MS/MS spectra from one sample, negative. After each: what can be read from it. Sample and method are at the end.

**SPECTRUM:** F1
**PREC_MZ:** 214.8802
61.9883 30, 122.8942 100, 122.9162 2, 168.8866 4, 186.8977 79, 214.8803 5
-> Likely inorganic or metal-containing ion. Confidence 0.80. Observed at 238 s. CE 57.

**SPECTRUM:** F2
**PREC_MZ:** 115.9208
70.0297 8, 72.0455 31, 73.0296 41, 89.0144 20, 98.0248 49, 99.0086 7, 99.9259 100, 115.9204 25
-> No confident formula. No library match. Observed at 239 s. CE 57.

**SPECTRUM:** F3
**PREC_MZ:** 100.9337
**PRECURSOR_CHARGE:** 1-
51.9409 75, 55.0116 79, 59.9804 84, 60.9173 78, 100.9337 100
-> Likely inorganic or metal-containing ion. Confidence 0.65. Observed at 236 s. CE 57.

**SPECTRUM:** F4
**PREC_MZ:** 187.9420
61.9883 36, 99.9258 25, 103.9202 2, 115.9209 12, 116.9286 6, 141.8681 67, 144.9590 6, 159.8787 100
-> Likely inorganic or metal-containing ion. Confidence 0.80. The spectrum may be mixed. Observed at 236 s. CE 57.

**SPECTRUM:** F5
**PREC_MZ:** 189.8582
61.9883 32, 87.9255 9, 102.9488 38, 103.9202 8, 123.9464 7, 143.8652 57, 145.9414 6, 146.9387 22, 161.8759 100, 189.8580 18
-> Likely inorganic or metal-containing ion. Confidence 0.80. Observed at 233 s. CE 57.

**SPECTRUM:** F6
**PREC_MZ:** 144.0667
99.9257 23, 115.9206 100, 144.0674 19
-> Tentative composition C6H10NO3-. This scan alone may not settle the call. Some main peaks are unassigned, so the spectrum may be mixed. Observed at 236 s. CE 57.

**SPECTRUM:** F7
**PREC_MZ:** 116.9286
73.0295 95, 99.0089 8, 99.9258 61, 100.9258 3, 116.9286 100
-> No confident formula. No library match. The spectrum may be mixed. Observed at 235 s. CE 57.

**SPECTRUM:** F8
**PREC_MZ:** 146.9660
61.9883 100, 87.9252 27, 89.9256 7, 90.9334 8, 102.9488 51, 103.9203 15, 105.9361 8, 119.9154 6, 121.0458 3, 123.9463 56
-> Likely inorganic or metal-containing ion. Confidence 0.80. The spectrum may be mixed. Observed at 237 s. CE 57.

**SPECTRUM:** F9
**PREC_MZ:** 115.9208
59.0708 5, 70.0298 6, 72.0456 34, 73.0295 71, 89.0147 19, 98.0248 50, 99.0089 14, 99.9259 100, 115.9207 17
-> No confident formula. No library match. Observed at 234 s. CE 57.

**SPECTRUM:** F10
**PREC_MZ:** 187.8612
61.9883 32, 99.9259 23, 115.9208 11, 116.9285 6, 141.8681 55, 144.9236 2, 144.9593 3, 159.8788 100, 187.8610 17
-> Likely inorganic or metal-containing ion. Confidence 0.80. Observed at 233 s. CE 57.

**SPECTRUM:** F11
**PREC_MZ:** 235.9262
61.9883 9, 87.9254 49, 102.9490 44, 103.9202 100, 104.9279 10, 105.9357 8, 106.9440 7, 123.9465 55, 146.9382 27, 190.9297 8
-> Likely inorganic or metal-containing ion. Confidence 0.80. Observed at 239 s. CE 57.

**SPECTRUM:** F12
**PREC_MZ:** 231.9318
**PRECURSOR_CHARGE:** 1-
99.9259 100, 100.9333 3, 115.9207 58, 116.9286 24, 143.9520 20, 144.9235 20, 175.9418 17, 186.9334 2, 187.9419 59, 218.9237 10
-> Likely inorganic or metal-containing ion. Confidence 0.80. Observed at 237 s. CE 57.

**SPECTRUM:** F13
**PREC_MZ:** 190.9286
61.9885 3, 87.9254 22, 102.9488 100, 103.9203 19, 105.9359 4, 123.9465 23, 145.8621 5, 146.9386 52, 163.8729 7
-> Likely inorganic or metal-containing ion. Confidence 0.80. Observed at 232 s. CE 57.

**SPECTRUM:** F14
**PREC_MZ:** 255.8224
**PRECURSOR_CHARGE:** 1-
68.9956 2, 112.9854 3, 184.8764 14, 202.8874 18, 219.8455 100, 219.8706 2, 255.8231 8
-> Likely inorganic or metal-containing ion. Confidence 0.80. Observed at 240 s. CE 57.

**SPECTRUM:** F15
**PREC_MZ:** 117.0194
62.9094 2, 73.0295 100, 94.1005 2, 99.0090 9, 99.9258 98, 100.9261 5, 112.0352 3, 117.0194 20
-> [M-H]- of C4H6O4, probably Succinic acid, O=C(O)CCC(=O)O. Confidence 0.75. Observed at 238 s. CE 57.
Assigned peaks: 73.0295 = C3H5O2-; 99.0090 = C4H3O3-; 117.0194 = C4H5O4- (precursor)
Structure candidates for C4H6O4 [M-H]-, most likely first: Succinic acid, O=C(O)CCC(=O)O: 0.75; none of these: 0.25

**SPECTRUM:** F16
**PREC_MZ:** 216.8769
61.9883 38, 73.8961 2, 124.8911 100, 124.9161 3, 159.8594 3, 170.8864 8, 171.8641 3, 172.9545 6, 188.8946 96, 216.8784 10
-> Likely inorganic or metal-containing ion. Confidence 0.80. Observed at 235 s. CE 57.

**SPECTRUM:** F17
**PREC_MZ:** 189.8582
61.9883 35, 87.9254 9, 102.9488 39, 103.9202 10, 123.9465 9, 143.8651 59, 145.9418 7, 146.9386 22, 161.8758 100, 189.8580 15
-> Likely inorganic or metal-containing ion. Confidence 0.80. Observed at 239 s. CE 57.

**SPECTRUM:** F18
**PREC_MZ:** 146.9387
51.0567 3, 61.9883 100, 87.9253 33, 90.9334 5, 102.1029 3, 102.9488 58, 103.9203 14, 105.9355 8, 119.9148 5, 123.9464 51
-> Likely inorganic or metal-containing ion. Confidence 0.80. Observed at 239 s. CE 57.

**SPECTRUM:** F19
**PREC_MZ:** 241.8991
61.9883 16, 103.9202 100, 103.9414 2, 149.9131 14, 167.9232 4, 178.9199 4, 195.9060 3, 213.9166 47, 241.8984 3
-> Likely inorganic or metal-containing ion. Confidence 0.80. Observed at 240 s. CE 57.

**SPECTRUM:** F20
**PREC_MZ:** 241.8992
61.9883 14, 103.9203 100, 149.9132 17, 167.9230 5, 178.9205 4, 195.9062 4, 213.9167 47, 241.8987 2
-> Likely inorganic or metal-containing ion. Confidence 0.80. Observed at 235 s. CE 57.

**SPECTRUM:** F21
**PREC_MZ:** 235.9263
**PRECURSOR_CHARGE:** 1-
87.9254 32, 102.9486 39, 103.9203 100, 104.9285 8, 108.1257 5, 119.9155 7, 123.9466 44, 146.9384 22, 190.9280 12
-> Likely inorganic or metal-containing ion. Confidence 0.80. Observed at 234 s. CE 57.

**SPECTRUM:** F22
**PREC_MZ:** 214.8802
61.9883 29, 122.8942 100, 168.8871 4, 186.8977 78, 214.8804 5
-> Likely inorganic or metal-containing ion. Confidence 0.80. Observed at 233 s. CE 57.

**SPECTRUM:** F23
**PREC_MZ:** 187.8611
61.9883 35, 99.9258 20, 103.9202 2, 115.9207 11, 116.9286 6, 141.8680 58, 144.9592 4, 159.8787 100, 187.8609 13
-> Likely inorganic or metal-containing ion. Confidence 0.80. Observed at 238 s. CE 57.

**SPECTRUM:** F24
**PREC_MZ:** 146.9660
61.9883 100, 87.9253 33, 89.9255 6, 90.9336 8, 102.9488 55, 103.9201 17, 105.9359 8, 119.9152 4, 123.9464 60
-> Likely inorganic or metal-containing ion. Confidence 0.80. The spectrum may be mixed. Observed at 232 s. CE 57.

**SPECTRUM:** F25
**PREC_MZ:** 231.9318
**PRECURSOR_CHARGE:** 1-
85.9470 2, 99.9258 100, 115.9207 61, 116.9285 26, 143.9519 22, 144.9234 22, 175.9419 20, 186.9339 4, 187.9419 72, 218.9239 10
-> Likely inorganic or metal-containing ion. Confidence 0.80. Observed at 232 s. CE 57.

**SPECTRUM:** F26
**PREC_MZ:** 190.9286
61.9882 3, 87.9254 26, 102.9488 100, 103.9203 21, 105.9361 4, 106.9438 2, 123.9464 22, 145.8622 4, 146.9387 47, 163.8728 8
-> Likely inorganic or metal-containing ion. Confidence 0.80. Observed at 238 s. CE 57.

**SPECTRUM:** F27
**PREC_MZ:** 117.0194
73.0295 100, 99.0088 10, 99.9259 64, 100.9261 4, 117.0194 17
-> [M-H]- of C4H6O4, probably Succinic acid, O=C(O)CCC(=O)O. Confidence 0.75. Observed at 233 s. CE 57.
Assigned peaks: 73.0295 = C3H5O2-; 99.0088 = C4H3O3-; 117.0194 = C4H5O4- (precursor)
Structure candidates for C4H6O4 [M-H]-, most likely first: Succinic acid, O=C(O)CCC(=O)O: 0.75; none of these: 0.25

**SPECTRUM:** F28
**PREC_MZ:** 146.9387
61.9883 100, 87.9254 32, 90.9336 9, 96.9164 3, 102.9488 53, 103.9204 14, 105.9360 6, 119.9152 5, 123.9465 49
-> Likely inorganic or metal-containing ion. Confidence 0.80. Observed at 233 s. CE 57.

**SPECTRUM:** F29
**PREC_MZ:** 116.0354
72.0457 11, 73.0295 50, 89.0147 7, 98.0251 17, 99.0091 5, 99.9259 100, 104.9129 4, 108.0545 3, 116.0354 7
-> The ion is C4H6NO3-. Some main peaks are unassigned, so the spectrum may be mixed. The spectrum may be mixed. Observed at 237 s. CE 57.

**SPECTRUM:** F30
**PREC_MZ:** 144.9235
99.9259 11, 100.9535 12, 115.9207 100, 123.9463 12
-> Likely inorganic or metal-containing ion. Confidence 0.80. Observed at 235 s. CE 57.

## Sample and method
Species named by the depositors: Eggerthella lenta
Mass spectrometer: Thermo Q Exactive HF hybrid Orbitrap
Sample metadata: chromatography: HILIC; ACQUITY UPLC BEH Amide (150 x 2.1mm,1.7um); strain: c; material: Bacterial culture supernatant; time point: TP3; arg group: HR; time: 44
Title: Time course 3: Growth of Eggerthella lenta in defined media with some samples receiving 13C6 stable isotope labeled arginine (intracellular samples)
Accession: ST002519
